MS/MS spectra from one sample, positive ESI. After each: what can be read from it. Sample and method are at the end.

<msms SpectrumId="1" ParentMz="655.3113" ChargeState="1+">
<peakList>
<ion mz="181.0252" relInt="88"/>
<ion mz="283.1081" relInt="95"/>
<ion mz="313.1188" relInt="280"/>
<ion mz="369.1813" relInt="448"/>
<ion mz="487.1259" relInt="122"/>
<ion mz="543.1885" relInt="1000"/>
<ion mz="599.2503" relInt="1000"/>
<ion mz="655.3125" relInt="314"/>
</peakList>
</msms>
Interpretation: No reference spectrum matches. Candidate ion formulas, none certain: C40H44N2NaO5+ 0.37. Mass differences fit C4H8 to 599.2503. Observed at 2.9 min.

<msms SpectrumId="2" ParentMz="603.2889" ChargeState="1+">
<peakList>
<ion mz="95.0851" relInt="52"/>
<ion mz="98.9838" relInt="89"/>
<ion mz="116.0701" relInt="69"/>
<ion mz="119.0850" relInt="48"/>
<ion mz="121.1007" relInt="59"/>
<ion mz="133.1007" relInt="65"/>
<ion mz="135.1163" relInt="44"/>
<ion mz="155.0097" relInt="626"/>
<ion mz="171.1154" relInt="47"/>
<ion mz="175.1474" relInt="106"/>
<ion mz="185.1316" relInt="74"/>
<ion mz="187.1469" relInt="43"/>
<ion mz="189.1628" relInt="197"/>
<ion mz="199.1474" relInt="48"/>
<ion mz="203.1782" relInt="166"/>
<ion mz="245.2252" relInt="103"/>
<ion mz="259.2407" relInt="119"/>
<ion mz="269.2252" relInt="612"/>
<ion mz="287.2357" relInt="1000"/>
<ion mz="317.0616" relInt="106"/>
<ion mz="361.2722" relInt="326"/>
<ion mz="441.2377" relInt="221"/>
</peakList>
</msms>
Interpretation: Tentative composition C29H48O11P+. Confidence 0.73. Observed at 3.0 min.
Peak assignments: 441.2377 = C23H38O6P+; 361.2722 = C23H37O3+; 317.0616 = C9H18O10P+; 287.2357 = C20H31O+; 269.2252 = C20H29+; 259.2407 = C19H31+; 245.2252 = C18H29+; 203.1782 = C15H23+; 199.1474 = C15H19+; 189.1628 = C14H21+; 187.1469 = C14H19+; 185.1316 = C14H17+; 175.1474 = C13H19+; 171.1154 = C13H15+; 155.0097 = C3H8O5P+; 135.1163 = C10H15+; 133.1007 = C10H13+; 121.1007 = C9H13+; 119.0850 = C9H11+; 98.9838 = H4O4P+; 95.0851 = C7H11+

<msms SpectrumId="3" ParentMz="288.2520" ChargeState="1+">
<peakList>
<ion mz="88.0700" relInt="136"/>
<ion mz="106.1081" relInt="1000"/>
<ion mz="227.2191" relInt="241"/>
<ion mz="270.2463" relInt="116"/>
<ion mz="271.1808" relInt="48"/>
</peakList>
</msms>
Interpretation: Composition C16H34NO3+; not identified further. This scan alone may not settle the call. Some main peaks are unassigned, so the spectrum may be mixed. Observed at 3.2 min.

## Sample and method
Organism: Mus musculus
Mass spectrometer: LTQ Orbitrap Velos
Preparation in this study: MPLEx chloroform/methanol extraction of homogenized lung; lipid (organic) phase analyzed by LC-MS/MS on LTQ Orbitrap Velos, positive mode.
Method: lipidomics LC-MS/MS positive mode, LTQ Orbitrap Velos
Material: lung
Time: 1 days
Dataset: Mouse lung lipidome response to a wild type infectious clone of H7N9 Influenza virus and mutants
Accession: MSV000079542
